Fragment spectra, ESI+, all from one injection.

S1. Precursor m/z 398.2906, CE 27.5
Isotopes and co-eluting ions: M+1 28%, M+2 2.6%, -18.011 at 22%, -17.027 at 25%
{"peak_list": [[57.0707, 4, "C4H9+"], [61.0533, 4], [80.9485, 7], [85.0289, 6, "C4H5O2+"], [97.0072, 22], [105.8957, 4], [109.1016, 11, "C8H13+"], [139.0757, 9, "C8H11O2+"], [149.1327, 5, "C11H17+"], [151.1485, 8, "C11H19+"], [164.9208, 16], [167.1432, 7, "C11H19O+"], [195.1384, 100, "C12H19O2+"], [204.9137, 5], [205.1590, 19, "C14H21O+"], [339.0425, 4]]}
-> Composition C22H40NO5+; not identified further. A better scan would help confirm this. (p = 0.90). Observed at 2.1 min.

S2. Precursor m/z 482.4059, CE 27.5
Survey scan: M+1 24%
{"peak_list": [[65.9723, 9], [65.9741, 51], [89.0604, 100], [90.9773, 15], [97.0073, 21], [103.0395, 44, "C4H7O3+"], [131.0706, 11, "C6H11O3+"], [133.0863, 77], [147.0652, 8, "C6H11O4+"], [163.0967, 10, "C7H15O4+"], [164.9209, 10], [177.1124, 35], [220.9348, 9], [269.1606, 11, "C11H25O7+"], [283.1758, 20, "C12H27O7+"], [288.9227, 11], [297.1545, 17], [306.8525, 16]]}
-> C25H56NO7+; most likely C25H52O7 as [M+NH4]+. No structure assigned. A better scan would help confirm this. (p = 0.84). Observed at 2.1 min.
Possible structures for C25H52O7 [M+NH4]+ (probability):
- CCCCCCCCCCCCCOCCOCCOCCOCCOCCOCCO: 0.22
- CCCCCCCCCCCC(C)OCCOCCOCCOCCOCCOCCO (in silico): 0.06
- other: 0.72

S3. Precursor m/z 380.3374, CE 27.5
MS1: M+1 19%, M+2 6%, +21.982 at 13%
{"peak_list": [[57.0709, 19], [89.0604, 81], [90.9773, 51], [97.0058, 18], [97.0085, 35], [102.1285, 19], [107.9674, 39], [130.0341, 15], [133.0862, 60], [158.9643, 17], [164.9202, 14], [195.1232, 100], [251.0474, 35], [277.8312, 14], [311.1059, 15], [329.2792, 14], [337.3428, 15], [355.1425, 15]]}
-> Composition C20H46NO5+; not identified further. A better scan would help confirm this. Some main peaks are unassigned, so the spectrum may be mixed. Observed at 2.1 min.

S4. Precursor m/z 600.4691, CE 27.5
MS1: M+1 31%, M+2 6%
{"peak_list": [[57.0707, 3], [85.1019, 2], [87.0447, 7, "C4H7O2+"], [89.0604, 93, "C4H9O2+"], [97.0063, 5], [97.0092, 4], [107.0709, 6, "C4H11O3+"], [121.1224, 2], [131.0705, 3], [133.0862, 100, "C6H13O3+"], [149.1176, 12, "C7H17O3+"], [177.1125, 30, "C8H17O4+"], [221.1396, 2], [273.8872, 2], [371.2288, 2], [415.2541, 7, "C18H39O10+"], [436.8905, 2], [463.0215, 2]]}
-> Likely Polidocanol, CCCCCCCCCCCCOCCOCCOCCOCCOCCOCCOCCOCCOCCO or a close isomer (C30H62O10, [M+NH4]+). (p = 0.85). Observed at 2.1 min.
Possible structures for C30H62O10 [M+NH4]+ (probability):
- Polidocanol, CCCCCCCCCCCCOCCOCCOCCOCCOCCOCCOCCOCCOCCO: 0.85
- other: 0.15

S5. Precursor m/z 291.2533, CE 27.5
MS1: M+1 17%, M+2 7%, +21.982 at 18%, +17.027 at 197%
{"peak_list": [[57.0708, 16, "C4H9+"], [69.0708, 3], [71.0863, 23, "C5H11+"], [80.9486, 3], [85.1019, 16, "C6H13+"], [87.0813, 3], [89.0604, 63], [97.0081, 7], [101.0601, 3], [107.0708, 12, "C4H11O3+"], [109.1018, 2], [133.0862, 9], [149.1174, 6, "C7H17O3+"], [151.0968, 22, "C6H15O4+"], [164.9208, 100], [222.8795, 24], [249.1856, 5], [255.2110, 3]]}
-> Composition C16H35O4+; not identified further. (p = 1.00). Observed at 2.1 min.

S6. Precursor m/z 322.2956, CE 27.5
{"peak_list": [[57.0708, 76, "C4H9+"], [65.9542, 72], [65.9562, 29], [71.0864, 88, "C5H11+"], [80.9486, 10], [83.0862, 23, "C6H11+"], [85.1018, 100, "C6H13+"], [89.0604, 62], [90.9774, 14], [97.0051, 11], [97.0079, 32], [99.1176, 17, "C7H15+"], [147.1017, 14, "C7H15O3+"], [151.0967, 20, "C6H15O4+"], [164.9205, 17], [165.1124, 10, "C7H17O4+"], [180.8950, 23], [187.0968, 26]]}
-> C17H40NO4+; most likely C17H36O4 as [M+NH4]+. No structure assigned. (p = 0.79) The spectrum may be mixed. Observed at 2.1 min.
Possible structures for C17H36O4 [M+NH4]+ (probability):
- 2-[2-(2-undecoxyethoxy)ethoxy]ethanol, CCCCCCCCCCCOCCOCCOCCO: 0.23
- 2-[2-[2-(4-methyldecoxy)ethoxy]ethoxy]ethanol, CCCCCCC(C)CCCOCCOCCOCCO: 0.09
- 2-[2-[2-(8-methyldecoxy)ethoxy]ethoxy]ethanol, CCC(C)CCCCCCCOCCOCCOCCO: 0.05
- 2-[2-[2-(3-methyldecoxy)ethoxy]ethoxy]ethanol, CCCCCCCC(C)CCOCCOCCOCCO: 0.04
- other: 0.59

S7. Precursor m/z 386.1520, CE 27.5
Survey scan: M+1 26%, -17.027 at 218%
{"peak_list": [[54.0198, 3], [57.0685, 4], [74.0972, 8], [97.0074, 15], [111.0912, 4], [119.8664, 4], [138.9939, 4], [164.9209, 20], [171.8051, 4], [176.8753, 4], [176.9975, 4], [232.9085, 7], [299.1834, 4], [307.9689, 5], [327.0782, 100, "C18H16O4P+ (C3H9N lost)"], [347.8231, 4], [360.1297, 4], [369.1249, 22, "C21H22O4P+ (NH3 lost)"]]}
-> C21H25NO4P+; most likely C21H21O4P as [M+NH4]+. No structure assigned. Class: Organic phosphoric acids and derivatives. Another ion of the same compound would help confirm this. (p = 0.86). Observed at 2.1 min.

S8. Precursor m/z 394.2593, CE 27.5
{"peak_list": [[80.9487, 12], [89.0604, 94], [97.0062, 19], [97.9578, 8], [104.9115, 9], [123.0808, 8, "C8H11O+"], [133.0863, 60], [149.1173, 10, "C7H17O3+"], [151.0969, 13, "C6H15O4+"], [164.9205, 9], [177.1126, 19], [195.1230, 100, "C8H19O5+"], [211.8126, 10], [223.0268, 8], [227.2008, 11, "C14H27O2+"], [316.2206, 7], [374.0303, 9]]}
-> Ion formula probably C22H36NO5+. A better scan would help confirm this. (p = 0.69) The spectrum may be mixed. Observed at 2.1 min.

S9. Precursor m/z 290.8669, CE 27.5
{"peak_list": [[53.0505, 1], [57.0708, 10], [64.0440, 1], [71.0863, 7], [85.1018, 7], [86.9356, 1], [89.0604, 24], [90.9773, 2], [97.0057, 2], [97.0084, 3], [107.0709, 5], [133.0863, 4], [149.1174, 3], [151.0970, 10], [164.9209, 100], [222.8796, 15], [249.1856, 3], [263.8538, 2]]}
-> Reads as inorganic or metal-containing ion. (p = 0.80) The spectrum may be mixed. Observed at 2.1 min.

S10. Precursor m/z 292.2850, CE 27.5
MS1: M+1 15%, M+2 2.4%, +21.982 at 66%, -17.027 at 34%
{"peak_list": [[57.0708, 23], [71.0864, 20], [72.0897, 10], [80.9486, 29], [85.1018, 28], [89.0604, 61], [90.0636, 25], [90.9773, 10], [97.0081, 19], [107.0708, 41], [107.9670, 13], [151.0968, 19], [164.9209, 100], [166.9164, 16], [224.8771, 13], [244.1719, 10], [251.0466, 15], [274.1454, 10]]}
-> Ion formula probably C16H38NO3+. Some main peaks are unassigned, so the spectrum may be mixed. Observed at 2.1 min.

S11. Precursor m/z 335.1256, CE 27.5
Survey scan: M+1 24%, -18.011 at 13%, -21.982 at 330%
{"peak_list": [[57.0707, 13, "C4H9+"], [71.0862, 14, "C5H11+"], [80.9486, 19], [82.9456, 9], [85.1020, 11, "C6H13+"], [89.0604, 46], [90.9774, 7], [97.0087, 7], [107.0707, 9, "C4H11O3+"], [133.0863, 19], [149.0233, 9, "C8H5O3+"], [164.9208, 8], [330.7519, 5], [335.1259, 100, "C19H20NaO4+ precursor"]]}
-> Likely Benzyl butyl phthalate, CCCCOC(=O)c1ccccc1C(=O)OCc1ccccc1 or a close isomer (C19H20O4, [M+Na]+). Class: Benzene and substituted derivatives. Another ion of the same compound would help confirm this. (p = 0.77). Observed at 2.2 min.

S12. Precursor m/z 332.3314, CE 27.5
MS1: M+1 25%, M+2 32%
{"peak_list": [[58.0659, 2, "C3H8N+"], [80.9485, 4], [90.9773, 2], [91.0549, 16, "C7H7+"], [94.1243, 1], [97.0085, 3], [98.9848, 2], [128.9539, 4], [187.8405, 1], [203.1276, 2], [204.9858, 1], [240.2691, 17, "C16H34N+ (C7H8 lost)"], [273.2834, 1], [280.2901, 1], [311.7235, 1], [332.3316, 100, "C23H42N+ precursor"]]}
-> Tentatively Benzyl-dimethyl-tetradecylammonium, CCCCCCCCCCCCCC[N+](C)(C)Cc1ccccc1 or a related isomer (C23H42N, [M]+). Class: Benzene and substituted derivatives. A better scan would help confirm this. (p = 0.56). Observed at 2.2 min.
Possible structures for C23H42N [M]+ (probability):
- Benzyl-dimethyl-tetradecylammonium, CCCCCCCCCCCCCC[N+](C)(C)Cc1ccccc1: 0.35
- other: 0.65

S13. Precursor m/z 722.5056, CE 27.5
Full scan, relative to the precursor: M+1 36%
{"peak_list": [[57.0707, 10, "C4H9+"], [71.0864, 48, "C5H11+"], [73.0657, 7, "C4H9O+"], [85.1019, 24, "C6H13+"], [87.0447, 22, "C4H7O2+"], [89.0604, 100, "C4H9O2+"], [97.0074, 53], [107.0708, 7, "C4H11O3+"], [121.0653, 11, "C8H9O+"], [133.0863, 80, "C6H13O3+"], [149.1176, 12, "C7H17O3+"], [165.0914, 12, "C10H13O2+"], [229.0322, 9], [245.1898, 7, "C17H25O+"], [247.2065, 17, "C17H27O+"], [257.1281, 8], [273.8759, 7], [291.2323, 32, "C19H31O2+"]]}
-> Tentatively CCCCCCCCCc1ccc(OCCOCCOCCOCCOCCOCCOCCOCCOCCOCCOCCO)cc1 or a related isomer (C37H68O12, [M+NH4]+). Class: Phenol ethers. (p = 0.52). Observed at 2.2 min.
Possible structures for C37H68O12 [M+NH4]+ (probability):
- CCCCCCCCCc1ccc(OCCOCCOCCOCCOCCOCCOCCOCCOCCOCCOCCO)cc1: 0.37
- CCCCCCC(C)(C)c1ccc(OCCOCCOCCOCCOCCOCCOCCOCCOCCOCCOCCO)cc1: 0.11
- CCC(C)CCC(CC)c1ccc(OCCOCCOCCOCCOCCOCCOCCOCCOCCOCCOCCO)cc1: 0.06
- other: 0.46

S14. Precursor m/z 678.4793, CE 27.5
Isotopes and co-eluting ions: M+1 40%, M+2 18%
{"peak_list": [[57.0708, 16, "C4H9+"], [65.8907, 15], [65.8926, 43], [71.0863, 47, "C5H11+"], [85.1018, 29, "C6H13+"], [87.0447, 21, "C4H7O2+"], [89.0604, 100, "C4H9O2+"], [97.0066, 17], [121.0654, 9, "C8H9O+"], [133.0862, 79, "C6H13O3+"], [147.0805, 8, "C10H11O+"], [149.0235, 6, "C8H5O3+"], [149.1177, 13, "C7H17O3+"], [165.0914, 15, "C10H13O2+"], [177.1126, 14, "C8H17O4+"], [209.1174, 6, "C12H17O3+"], [247.2063, 23, "C17H27O+"], [291.2326, 44, "C19H31O2+"]]}
-> Tentatively CC(C)CCCCCCc1ccc(OCCOCCOCCOCCOCCOCCOCCOCCOCCOCCO)cc1 or a related isomer (C35H64O11, [M+NH4]+). Class: Phenol ethers. (p = 0.52). Observed at 2.2 min.
Possible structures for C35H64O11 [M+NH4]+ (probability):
- CCCCCCCCCc1ccc(OCCOCCOCCOCCOCCOCCOCCOCCOCCOCCO)cc1: 0.29
- CCCCCCC(C)(C)c1ccc(OCCOCCOCCOCCOCCOCCOCCOCCOCCOCCO)cc1: 0.14
- CC(C)C(C)CC(C)(C)c1ccc(OCCOCCOCCOCCOCCOCCOCCOCCOCCOCCO)cc1: 0.06
- CC(C)CCCCCCc1ccc(OCCOCCOCCOCCOCCOCCOCCOCCOCCOCCO)cc1: 0.03
- other: 0.48

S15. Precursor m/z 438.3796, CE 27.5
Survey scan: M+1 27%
{"peak_list": [[57.0707, 8, "C4H9+"], [87.0448, 12, "C4H7O2+"], [89.0604, 73], [97.0069, 11], [103.0396, 56, "C4H7O3+"], [121.0864, 25, "C5H13O3+"], [131.0707, 33, "C6H11O3+"], [133.0863, 100], [147.0655, 15, "C6H11O4+"], [149.1176, 10, "C7H17O3+"], [151.0969, 10, "C6H15O4+"], [163.0970, 10, "C7H15O4+"], [164.9210, 13], [177.1127, 11], [207.1232, 54, "C9H19O5+"], [235.1185, 17], [239.1492, 41, "C10H23O6+"], [253.1287, 33]]}
-> C23H52NO6+; most likely C23H48O6 as [M+NH4]+. No structure assigned. Class: Organooxygen compounds. A better scan would help confirm this. (p = 0.88). Observed at 2.2 min.
Possible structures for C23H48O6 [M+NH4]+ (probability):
- 2-[2-[2-[2-(2-tridecoxyethoxy)ethoxy]ethoxy]ethoxy]ethanol, CCCCCCCCCCCCCOCCOCCOCCOCCOCCO: 0.25
- CCCCCCCCCCCC(C)OCCOCCOCCOCCOCCO (in silico): 0.04
- other: 0.71

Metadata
Source: Homo sapiens
Instrument: Thermo Q Exactive Orbitrap
This injection: material: Adipocyte spheroids; strain: TERT-hWA; time: day 0; treatment: adipogenic differentiation cocktail; extract: ACN phase; method: ACN phase; reversed phase C18; positive mode
Dataset: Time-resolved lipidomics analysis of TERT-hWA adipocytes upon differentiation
